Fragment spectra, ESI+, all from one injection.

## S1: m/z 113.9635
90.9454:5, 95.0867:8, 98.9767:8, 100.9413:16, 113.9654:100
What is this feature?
Reads as inorganic or metal-containing ion. Confidence 0.65. Eluted at 1.5 min.

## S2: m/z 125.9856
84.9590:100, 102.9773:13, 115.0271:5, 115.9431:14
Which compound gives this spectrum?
Reads as inorganic or metal-containing ion. Confidence 0.80. Eluted at 2.1 min.

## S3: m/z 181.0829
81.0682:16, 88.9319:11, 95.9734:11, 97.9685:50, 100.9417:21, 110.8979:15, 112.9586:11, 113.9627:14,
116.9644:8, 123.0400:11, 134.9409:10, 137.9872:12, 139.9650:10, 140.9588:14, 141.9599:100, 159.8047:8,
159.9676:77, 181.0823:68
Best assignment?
Reads as inorganic or metal-containing ion. Confidence 0.80. Eluted at 1.7 min.

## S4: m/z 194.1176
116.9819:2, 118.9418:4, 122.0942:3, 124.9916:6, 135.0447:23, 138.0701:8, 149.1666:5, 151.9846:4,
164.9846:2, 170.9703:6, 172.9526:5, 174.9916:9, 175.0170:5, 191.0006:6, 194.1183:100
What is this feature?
Tentative composition C11H16NO2+. Eluted at 1.4 min.

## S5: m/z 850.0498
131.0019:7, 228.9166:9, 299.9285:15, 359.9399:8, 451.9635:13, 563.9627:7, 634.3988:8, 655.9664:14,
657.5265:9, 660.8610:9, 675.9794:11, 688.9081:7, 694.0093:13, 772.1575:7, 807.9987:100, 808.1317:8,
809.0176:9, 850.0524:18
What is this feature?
Unknown. Eluted at 4.2 min.

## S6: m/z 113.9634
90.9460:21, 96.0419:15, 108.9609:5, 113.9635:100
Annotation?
Likely iron adduct ion: FeC2H4NO+. This scan alone may not settle the call. Confidence 0.94. Eluted at 4.3 min.

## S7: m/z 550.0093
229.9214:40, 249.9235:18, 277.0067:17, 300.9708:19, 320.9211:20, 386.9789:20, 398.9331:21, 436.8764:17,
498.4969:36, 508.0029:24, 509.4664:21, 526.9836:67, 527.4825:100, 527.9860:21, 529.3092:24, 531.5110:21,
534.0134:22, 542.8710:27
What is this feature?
Reads as inorganic or metal-containing ion. Confidence 0.65. Eluted at 2.9 min.

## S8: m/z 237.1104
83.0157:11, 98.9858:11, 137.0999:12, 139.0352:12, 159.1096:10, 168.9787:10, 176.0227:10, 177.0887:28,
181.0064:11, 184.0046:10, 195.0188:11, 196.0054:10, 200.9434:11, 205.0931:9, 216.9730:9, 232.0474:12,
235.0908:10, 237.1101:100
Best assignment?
Tentative composition C11H18NaO4+. This scan alone may not settle the call. Eluted at 3.5 min.

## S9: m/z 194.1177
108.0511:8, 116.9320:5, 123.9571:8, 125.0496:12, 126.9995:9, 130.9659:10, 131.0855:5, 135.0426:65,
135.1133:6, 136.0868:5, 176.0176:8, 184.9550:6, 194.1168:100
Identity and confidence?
Composition C11H16NO2+; not identified further. This scan alone may not settle the call. Eluted at 1.4 min.

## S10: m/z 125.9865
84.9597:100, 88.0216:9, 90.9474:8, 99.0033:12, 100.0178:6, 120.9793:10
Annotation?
Reads as inorganic or metal-containing ion. Confidence 0.80. Eluted at 1.6 min.

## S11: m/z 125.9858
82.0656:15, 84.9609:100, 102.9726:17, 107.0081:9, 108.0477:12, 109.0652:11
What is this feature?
Likely calcium adduct ion: CaC3H4NO2+. Confidence 0.65. Eluted at 3.5 min.

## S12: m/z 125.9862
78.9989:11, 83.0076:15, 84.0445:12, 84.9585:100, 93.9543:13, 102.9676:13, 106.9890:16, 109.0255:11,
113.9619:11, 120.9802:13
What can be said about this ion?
Likely calcium adduct ion: CaC3H4NO2+. Confidence 0.65. Eluted at 1.5 min.

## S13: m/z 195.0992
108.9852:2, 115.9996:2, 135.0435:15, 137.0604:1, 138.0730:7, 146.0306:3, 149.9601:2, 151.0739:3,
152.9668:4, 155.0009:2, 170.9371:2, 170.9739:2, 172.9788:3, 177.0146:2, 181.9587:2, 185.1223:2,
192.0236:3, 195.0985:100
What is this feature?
Tentative composition C9H16NaO3+. This scan alone may not settle the call. Eluted at 1.8 min.

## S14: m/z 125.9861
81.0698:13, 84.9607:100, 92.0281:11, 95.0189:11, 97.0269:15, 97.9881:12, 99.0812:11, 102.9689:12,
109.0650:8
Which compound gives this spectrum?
Reads as inorganic or metal-containing ion. This scan alone may not settle the call. Confidence 0.74. Eluted at 3.4 min.

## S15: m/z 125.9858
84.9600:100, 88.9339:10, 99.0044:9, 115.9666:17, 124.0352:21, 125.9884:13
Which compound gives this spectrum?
Reads as inorganic or metal-containing ion. Confidence 0.65. Eluted at 3.5 min.

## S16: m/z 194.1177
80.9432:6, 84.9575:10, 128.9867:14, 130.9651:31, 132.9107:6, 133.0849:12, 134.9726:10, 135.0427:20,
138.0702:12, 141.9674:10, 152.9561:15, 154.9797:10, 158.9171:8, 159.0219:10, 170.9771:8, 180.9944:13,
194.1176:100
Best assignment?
Composition C11H16NO2+; not identified further. This scan alone may not settle the call. Some main peaks are unassigned, so the spectrum may be mixed. Eluted at 1.4 min.

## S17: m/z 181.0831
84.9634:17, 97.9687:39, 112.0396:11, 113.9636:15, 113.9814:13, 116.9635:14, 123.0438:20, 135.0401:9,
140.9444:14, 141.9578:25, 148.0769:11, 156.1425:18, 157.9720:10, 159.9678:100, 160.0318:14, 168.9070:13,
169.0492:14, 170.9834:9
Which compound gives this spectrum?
Reads as inorganic or metal-containing ion. This scan alone may not settle the call. Confidence 0.76. Eluted at 1.9 min.

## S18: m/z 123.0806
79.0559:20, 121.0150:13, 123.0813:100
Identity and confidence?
Composition C8H11O+; not identified further. This scan alone may not settle the call. Eluted at 3.3 min.

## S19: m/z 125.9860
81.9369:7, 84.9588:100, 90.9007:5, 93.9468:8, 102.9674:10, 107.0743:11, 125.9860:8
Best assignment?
Reads as inorganic or metal-containing ion. Confidence 0.65. Eluted at 2.2 min.

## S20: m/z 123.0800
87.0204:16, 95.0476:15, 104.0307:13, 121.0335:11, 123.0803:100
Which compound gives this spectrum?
Tentative composition C8H11O+. This scan alone may not settle the call. Eluted at 3.3 min.

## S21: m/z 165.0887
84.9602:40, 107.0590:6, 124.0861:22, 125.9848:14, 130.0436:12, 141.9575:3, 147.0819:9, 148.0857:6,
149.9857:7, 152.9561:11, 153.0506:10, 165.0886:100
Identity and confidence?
Composition C8H14NaO2+; not identified further. This ion alone may not settle the call. Eluted at 2.3 min.

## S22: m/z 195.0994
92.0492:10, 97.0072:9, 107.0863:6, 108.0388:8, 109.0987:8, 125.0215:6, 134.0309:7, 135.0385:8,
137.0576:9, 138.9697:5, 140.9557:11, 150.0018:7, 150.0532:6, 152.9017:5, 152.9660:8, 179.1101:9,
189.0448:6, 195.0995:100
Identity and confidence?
Tentative composition C9H16NaO3+. This scan alone may not settle the call. Eluted at 1.7 min.

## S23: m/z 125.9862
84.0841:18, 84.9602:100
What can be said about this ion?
Reads as inorganic or metal-containing ion. Confidence 0.80. Eluted at 2.0 min.

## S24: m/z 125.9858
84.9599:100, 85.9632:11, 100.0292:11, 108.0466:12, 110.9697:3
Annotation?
Reads as inorganic or metal-containing ion. Confidence 0.65. Eluted at 3.8 min.

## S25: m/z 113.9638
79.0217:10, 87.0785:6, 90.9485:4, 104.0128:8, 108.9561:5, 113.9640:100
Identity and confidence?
Likely iron adduct ion: FeC2H4NO+. This scan alone may not settle the call. Confidence 0.94. Eluted at 3.7 min.

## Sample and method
Sample origin: Homo sapiens
MS platform: maXis 4G
Preparation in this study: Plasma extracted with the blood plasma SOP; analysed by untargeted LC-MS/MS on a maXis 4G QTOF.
Material: blood plasma
Clinical group: liver cirrhosis
Study: Nobel twin study blood plasma
